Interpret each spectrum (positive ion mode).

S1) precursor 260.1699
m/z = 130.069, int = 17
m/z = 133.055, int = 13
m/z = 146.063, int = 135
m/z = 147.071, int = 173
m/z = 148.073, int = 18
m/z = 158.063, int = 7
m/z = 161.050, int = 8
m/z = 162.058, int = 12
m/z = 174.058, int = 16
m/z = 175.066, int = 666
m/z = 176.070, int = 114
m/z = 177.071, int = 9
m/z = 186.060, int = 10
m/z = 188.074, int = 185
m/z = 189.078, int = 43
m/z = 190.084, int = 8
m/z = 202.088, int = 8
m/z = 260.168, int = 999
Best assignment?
Reads as calcium adduct ion (CaC15H26N+). A better scan would help confirm this. Confidence 0.72. Observed at 4.2 min.

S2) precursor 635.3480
m/z = 70.066, int = 93, ann = C4H8N+
m/z = 196.061, int = 108
m/z = 199.109, int = 65
m/z = 211.146, int = 56
m/z = 213.090, int = 60
m/z = 217.124, int = 574, ann = C14H17O2+
m/z = 218.128, int = 63
m/z = 225.121, int = 59
m/z = 227.112, int = 59
m/z = 229.158, int = 119, ann = C16H21O+
m/z = 244.133, int = 114, ann = C15H18NO2+
m/z = 245.131, int = 126
m/z = 296.164, int = 89, ann = C19H22NO2+
m/z = 314.175, int = 999, ann = C19H24NO3+
m/z = 315.178, int = 75
m/z = 341.185, int = 61
m/z = 360.194, int = 51
m/z = 427.257, int = 74
Which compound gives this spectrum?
Tentative composition C30H47N6O9+. A better scan would help confirm this. Confidence 0.65. Observed at 2.4 min.

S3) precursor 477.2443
m/z = 128.069, int = 235
m/z = 150.059, int = 363, ann = C5H12NO2S+
m/z = 151.062, int = 617
m/z = 155.090, int = 255, ann = C9H15S+
m/z = 169.134, int = 267, ann = C9H17N2O+
m/z = 201.119, int = 420
m/z = 214.068, int = 261
m/z = 215.133, int = 738, ann = C9H19N4S+
m/z = 229.142, int = 414, ann = C12H21O4+
m/z = 230.155, int = 376
m/z = 237.126, int = 999
m/z = 249.106, int = 312
m/z = 261.157, int = 293
m/z = 281.073, int = 617
m/z = 360.115, int = 248, ann = C15H22NO7S+ (C5H15N3 lost)
m/z = 376.179, int = 299, ann = C17H30NO6S+ (C3H7N3O lost)
m/z = 378.132, int = 961, ann = C14H24N3O7S+ (C6H13N lost)
m/z = 379.129, int = 560, ann = C13H23N4O7S+ (C7H14 lost)
Identity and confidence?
Tentative composition C20H37N4O7S+. A better scan would help confirm this. Confidence 0.52. Observed at 2.1 min.

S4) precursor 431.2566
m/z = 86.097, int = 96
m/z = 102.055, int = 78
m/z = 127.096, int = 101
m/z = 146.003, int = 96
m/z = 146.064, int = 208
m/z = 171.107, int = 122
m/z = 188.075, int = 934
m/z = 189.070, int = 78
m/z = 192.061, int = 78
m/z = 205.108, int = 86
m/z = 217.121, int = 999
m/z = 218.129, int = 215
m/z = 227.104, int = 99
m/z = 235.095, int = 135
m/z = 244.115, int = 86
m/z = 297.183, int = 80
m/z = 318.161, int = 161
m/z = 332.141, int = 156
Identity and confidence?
Tentative composition C24H35N2O5+. A better scan would help confirm this. Much of the strong signal is not assigned to this ion. Observed at 1.7 min.

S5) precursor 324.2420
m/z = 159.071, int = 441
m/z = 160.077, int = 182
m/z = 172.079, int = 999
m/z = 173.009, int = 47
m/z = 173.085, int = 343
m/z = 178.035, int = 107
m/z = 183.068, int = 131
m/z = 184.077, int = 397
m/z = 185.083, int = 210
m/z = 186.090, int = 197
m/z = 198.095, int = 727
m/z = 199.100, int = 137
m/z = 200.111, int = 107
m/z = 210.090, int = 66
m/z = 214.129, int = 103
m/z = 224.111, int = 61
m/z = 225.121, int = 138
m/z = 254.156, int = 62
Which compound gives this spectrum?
Reads as calcium adduct ion (CaC17H36N2O+). Confidence 0.70. Observed at 5.1 min.

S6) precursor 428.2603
m/z = 70.065, int = 47, ann = C4H8N+
m/z = 116.068, int = 43
m/z = 130.058, int = 78
m/z = 141.139, int = 44, ann = C8H17N2+
m/z = 147.078, int = 451, ann = C5H11N2O3+
m/z = 148.082, int = 91
m/z = 157.136, int = 164
m/z = 211.140, int = 65, ann = C6H19N4O4+
m/z = 215.130, int = 41
m/z = 217.117, int = 170
m/z = 226.133, int = 43, ann = C14H16N3+
m/z = 227.110, int = 72
m/z = 229.154, int = 77, ann = C11H21N2O3+ (C7H13N5O2 lost)
m/z = 232.146, int = 43, ann = C13H18N3O+ (C5H16N4O4 lost)
m/z = 244.132, int = 999
m/z = 245.131, int = 119
m/z = 314.175, int = 156, ann = C15H20N7O+ (C3H14O4 lost)
m/z = 315.182, int = 63, ann = C17H23N4O2+ (CH11N3O3 lost)
Which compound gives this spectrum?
Tentative composition C18H34N7O5+. This spectrum alone may not be enough to confirm it. Confidence 0.59. Observed at 1.9 min.

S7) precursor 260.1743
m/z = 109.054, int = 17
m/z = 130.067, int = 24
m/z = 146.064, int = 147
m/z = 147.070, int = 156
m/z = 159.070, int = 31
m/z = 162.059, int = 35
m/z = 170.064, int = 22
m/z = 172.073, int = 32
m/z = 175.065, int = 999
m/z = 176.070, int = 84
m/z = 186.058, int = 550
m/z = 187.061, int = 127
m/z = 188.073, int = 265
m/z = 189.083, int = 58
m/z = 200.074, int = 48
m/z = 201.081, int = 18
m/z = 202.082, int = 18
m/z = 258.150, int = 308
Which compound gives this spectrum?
Reads as calcium adduct ion (CaC11H28N2O2+). Confidence 0.64. Observed at 4.4 min.

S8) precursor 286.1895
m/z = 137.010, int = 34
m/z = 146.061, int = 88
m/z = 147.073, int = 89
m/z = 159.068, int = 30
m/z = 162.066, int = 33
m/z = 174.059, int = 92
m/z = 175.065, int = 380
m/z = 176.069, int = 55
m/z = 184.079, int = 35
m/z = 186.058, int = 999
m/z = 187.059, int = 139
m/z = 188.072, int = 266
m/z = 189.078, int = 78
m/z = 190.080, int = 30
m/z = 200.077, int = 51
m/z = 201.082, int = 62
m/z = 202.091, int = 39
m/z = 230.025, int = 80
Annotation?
Reads as calcium adduct ion (CaC17H28N+). A better scan would help confirm this. Confidence 0.73. Observed at 5.1 min.

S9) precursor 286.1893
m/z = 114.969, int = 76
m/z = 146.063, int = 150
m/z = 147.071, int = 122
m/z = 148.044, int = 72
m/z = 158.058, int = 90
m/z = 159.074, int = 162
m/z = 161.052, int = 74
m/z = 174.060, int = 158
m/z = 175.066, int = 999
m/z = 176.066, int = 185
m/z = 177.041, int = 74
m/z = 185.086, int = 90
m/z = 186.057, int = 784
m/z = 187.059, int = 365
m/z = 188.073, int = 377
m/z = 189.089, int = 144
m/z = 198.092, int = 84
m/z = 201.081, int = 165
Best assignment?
Reads as calcium adduct ion (CaC17H28N+). A better scan would help confirm this. Confidence 0.67. Observed at 5.7 min.

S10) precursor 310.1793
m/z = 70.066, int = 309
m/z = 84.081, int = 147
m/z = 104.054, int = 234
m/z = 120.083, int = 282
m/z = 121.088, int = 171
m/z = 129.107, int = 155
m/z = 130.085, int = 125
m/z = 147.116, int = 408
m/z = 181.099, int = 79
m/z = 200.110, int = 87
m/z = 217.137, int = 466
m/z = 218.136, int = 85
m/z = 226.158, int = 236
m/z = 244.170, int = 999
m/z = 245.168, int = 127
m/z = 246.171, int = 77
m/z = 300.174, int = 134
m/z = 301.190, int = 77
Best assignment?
Tentative composition C15H24N3O4+. This spectrum alone may not be enough to confirm it. Much of the strong signal is not assigned to this ion. Observed at 2.4 min.

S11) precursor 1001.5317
m/z = 183.151, int = 294, ann = C10H19N2O+
m/z = 217.128, int = 161
m/z = 230.117, int = 537
m/z = 233.131, int = 326
m/z = 252.134, int = 380
m/z = 261.126, int = 399
m/z = 268.166, int = 128, ann = C13H22N3O3+
m/z = 301.196, int = 133
m/z = 337.224, int = 999
m/z = 338.221, int = 272
m/z = 365.221, int = 734
m/z = 366.223, int = 192
m/z = 440.253, int = 147
m/z = 484.302, int = 152
m/z = 562.266, int = 121
m/z = 594.323, int = 751
m/z = 595.326, int = 262
m/z = 772.398, int = 160
Identity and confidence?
Tentative composition C47H73N10O14+. This spectrum alone may not be enough to confirm it. Confidence 0.58. Observed at 2.9 min.
Ranked candidates for C47H72N10O14 [M+H]+: CC(C)CC(NC(=O)C(NC(=O)C1CCCN1C(=O)C(CCC(=O)O)NC(=O)C(CCC(N)=O)NC(=O)C(N)Cc1ccc(O)cc1)C(C)C)C(=O)NCC(=O)N1CCCC1C(=O)NC(C(=O)O)C(C)C 23%; something else 77%

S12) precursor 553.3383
m/z = 183.150, int = 196, ann = C10H19N2O+
m/z = 184.114, int = 92, ann = C13H14N+
m/z = 211.147, int = 214, ann = C16H19+
m/z = 212.106, int = 492, ann = C14H14NO+
m/z = 229.156, int = 999
m/z = 230.130, int = 134, ann = C13H16N3O+
m/z = 231.154, int = 71, ann = C8H19N6O2+
m/z = 239.142, int = 98, ann = C17H19O+
m/z = 244.138, int = 69, ann = C9H18N5O3+
m/z = 267.137, int = 72
m/z = 308.167, int = 67
m/z = 309.147, int = 241, ann = C15H21N2O5+
m/z = 325.188, int = 200, ann = C15H25N4O4+
m/z = 326.182, int = 81, ann = C14H24N5O4+
m/z = 343.197, int = 116
m/z = 405.216, int = 66
m/z = 440.254, int = 183
m/z = 553.332, int = 147, ann = precursor
Identity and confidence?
C26H45N6O7+; most likely C26H44N6O7 as [M+H]+. No structure assigned. A better scan would help confirm this. Confidence 0.82. Observed at 2.4 min.
Ranked candidates for C26H44N6O7 [M+H]+: CC(C)CC(N)C(=O)N1CCCC1C(=O)NC(C(=O)N1CCCC1C(=O)NC(CCC(N)=O)C(=O)O)C(C)C 30%; CCC(C)C(N)C(=O)N1CCCC1C(=O)NC(C(=O)N1CCCC1C(=O)NC(CCC(N)=O)C(=O)O)C(C)C (in silico) 5%; something else 65%

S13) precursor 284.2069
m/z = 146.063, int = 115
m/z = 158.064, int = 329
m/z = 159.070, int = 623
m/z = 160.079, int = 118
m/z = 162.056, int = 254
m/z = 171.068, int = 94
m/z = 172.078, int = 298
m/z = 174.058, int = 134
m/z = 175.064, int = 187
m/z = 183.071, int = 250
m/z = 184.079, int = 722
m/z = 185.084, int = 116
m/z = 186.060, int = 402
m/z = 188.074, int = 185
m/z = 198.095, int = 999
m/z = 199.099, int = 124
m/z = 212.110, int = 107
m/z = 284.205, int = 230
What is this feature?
Reads as calcium adduct ion (CaC15H32O2+). A better scan would help confirm this. Confidence 0.70. Observed at 4.3 min.

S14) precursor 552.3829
m/z = 167.151, int = 77
m/z = 169.135, int = 70, ann = C9H17N2O+
m/z = 183.148, int = 170
m/z = 192.018, int = 81
m/z = 211.147, int = 476, ann = C16H19+
m/z = 212.147, int = 114
m/z = 212.981, int = 67
m/z = 229.157, int = 999
m/z = 235.137, int = 86, ann = C8H19N4O4+
m/z = 252.067, int = 84, ann = C15H10NO3+
m/z = 275.094, int = 93
m/z = 324.225, int = 114
m/z = 326.198, int = 67, ann = C17H28NO5+
m/z = 342.246, int = 102, ann = C22H32NO2+
m/z = 348.199, int = 70
m/z = 364.136, int = 77
m/z = 373.230, int = 81, ann = C18H33N2O6+ (C10H17N3 lost)
m/z = 389.170, int = 77
Best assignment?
C28H50N5O6+; most likely C28H49N5O6 as [M+H]+. No structure assigned. A better scan would help confirm this. Confidence 0.74. Observed at 3.0 min.
Ranked candidates for C28H49N5O6 [M+H]+: CCC(C)C(N)C(=O)N1CCCC1C(=O)NC(C(=O)N1CCCC1C(=O)NC(C(=O)O)C(C)CC)C(C)CC (in silico) 11%; CC(C)CC(N)C(=O)N1CCCC1C(=O)NC(CC(C)C)C(=O)N1CCCC1C(=O)NC(CC(C)C)C(=O)O 4%; something else 85%

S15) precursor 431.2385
m/z = 84.076, int = 132
m/z = 104.056, int = 221
m/z = 116.072, int = 202, ann = C5H10NO2+
m/z = 120.083, int = 566
m/z = 121.084, int = 78
m/z = 129.105, int = 120
m/z = 141.103, int = 406, ann = C7H13N2O+
m/z = 159.093, int = 223, ann = C10H11N2+
m/z = 169.099, int = 999
m/z = 217.135, int = 446
m/z = 244.171, int = 338
m/z = 245.134, int = 604
m/z = 246.129, int = 82, ann = C7H16N7O3+ (C9H15NO3 lost)
m/z = 247.122, int = 80
m/z = 263.145, int = 364, ann = C8H19N6O4+ (C8H12N2O2 lost)
m/z = 270.124, int = 246
m/z = 316.167, int = 276
m/z = 391.236, int = 109
What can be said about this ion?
Tentative composition C16H31N8O6+. This spectrum alone may not be enough to confirm it. Confidence 0.70. Observed at 2.4 min.

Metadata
Organism: Pseudomonas aeruginosa
MS platform: microTOF LC
Strain: PA14
Genotype: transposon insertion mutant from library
Extract: ethyl acetate/methanol
Title: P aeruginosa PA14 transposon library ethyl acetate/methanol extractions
